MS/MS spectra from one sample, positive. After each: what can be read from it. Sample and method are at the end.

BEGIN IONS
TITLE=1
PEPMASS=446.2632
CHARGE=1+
70.0654 61 C4H8N+
72.0810 36 C4H10N+
84.0808 69 C5H10N+
86.0965 99 C5H12N+
97.0284 31 C5H5O2+
129.1021 100
130.0861 39 C6H12NO2+
147.1126 57 C6H15N2O2+
150.0582 39
446.2597 59 precursor
END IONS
Ion C19H36N5O7+, likely [M+H]+ of C19H35N5O7; structure open. This scan alone may not settle the call. (p = 0.80). Retention 0.4 min.

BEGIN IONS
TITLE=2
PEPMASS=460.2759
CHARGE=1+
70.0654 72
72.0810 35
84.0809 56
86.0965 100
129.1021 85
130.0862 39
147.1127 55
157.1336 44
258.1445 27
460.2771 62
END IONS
Candidate ion formulas, none certain: C20H38N5O7+ (score 0.45, explains 100%). By mass alone: 157.1336 C8H17N2O+, 147.1127 C6H15N2O2+, 130.0862 C6H12NO2+, 86.0965 C5H12N+, 84.0809 C5H10N+, 72.0810 C4H10N+, 70.0654 C4H8N+. Retention 0.4 min.

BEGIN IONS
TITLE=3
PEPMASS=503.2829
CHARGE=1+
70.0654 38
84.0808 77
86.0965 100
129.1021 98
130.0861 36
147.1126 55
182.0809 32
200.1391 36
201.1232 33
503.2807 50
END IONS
Candidate ion formulas, none certain: C24H40N4NaO6+ (score 0.17, explains 100%). By mass alone: 147.1126 C6H15N2O2+, 86.0965 C5H12N+, 84.0808 C5H10N+, 70.0654 C4H8N+. Retention 0.4 min.

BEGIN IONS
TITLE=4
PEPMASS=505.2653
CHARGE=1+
70.0654 10 C4H8N+
72.0810 100 C4H10N+
74.0602 10 C3H8NO+
86.0965 29 C5H12N+
145.0970 11 C6H13N2O2+
159.0764 11 C6H11N2O3+
171.1491 28 C9H19N2O+
173.0920 19 C7H13N2O3+
199.1438 23 C10H19N2O2+
240.1340 22 C11H18N3O3+
END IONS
Tentative composition C25H37N4O7+. (p = 0.53). Retention 0.5 min.

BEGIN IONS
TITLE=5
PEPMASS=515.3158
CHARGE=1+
70.0654 99 C4H8N+
84.0809 47 C5H10N+
86.0965 35 C5H12N+
127.0865 54 C6H11N2O+
129.1021 90
155.0814 39 C7H11N2O2+
187.1439 50 C9H19N2O2+
244.1654 46 C11H22N3O3+
301.1860 60 C13H25N4O4+
515.3181 100 precursor
END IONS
Tentative composition C23H43N6O7+. (p = 0.68). Retention 0.5 min.

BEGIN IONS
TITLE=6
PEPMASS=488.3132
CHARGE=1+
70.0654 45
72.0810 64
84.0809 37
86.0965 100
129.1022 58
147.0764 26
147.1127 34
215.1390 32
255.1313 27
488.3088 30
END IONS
By mass alone: 147.1127 C6H15N2O2+, 147.0764 C5H11N2O3+, 86.0965 C5H12N+, 84.0809 C5H10N+, 72.0810 C4H10N+, 70.0654 C4H8N+. Retention 0.6 min.

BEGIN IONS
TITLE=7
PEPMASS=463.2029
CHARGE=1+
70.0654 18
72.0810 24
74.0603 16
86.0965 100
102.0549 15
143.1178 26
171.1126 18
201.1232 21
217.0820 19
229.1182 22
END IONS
Candidate ion formulas, none certain: C18H31N4O10+ (score 0.37, explains 100%). By mass alone: 143.1178 C7H15N2O+, 102.0549 C4H8NO2+, 86.0965 C5H12N+, 74.0603 C3H8NO+, 72.0810 C4H10N+, 70.0654 C4H8N+. Retention 0.6 min.

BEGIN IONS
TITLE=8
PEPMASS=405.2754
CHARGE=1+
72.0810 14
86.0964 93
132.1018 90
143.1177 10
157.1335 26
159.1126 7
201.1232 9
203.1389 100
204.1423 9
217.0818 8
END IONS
Possibly a dimer of the ion at 203.1389. Candidate ion formulas, none certain: C23H37N2O4+ (score 0.22, explains 86%). By mass alone: 157.1335 C8H17N2O+, 86.0964 C5H12N+, 72.0810 C4H10N+. Retention 0.6 min.

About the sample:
Source: Mus musculus
Instrument: Q Exactive
Material: feces
Method: C18 UHPLC, Q Exactive, positive mode
Strain: C57BL/6N
Project: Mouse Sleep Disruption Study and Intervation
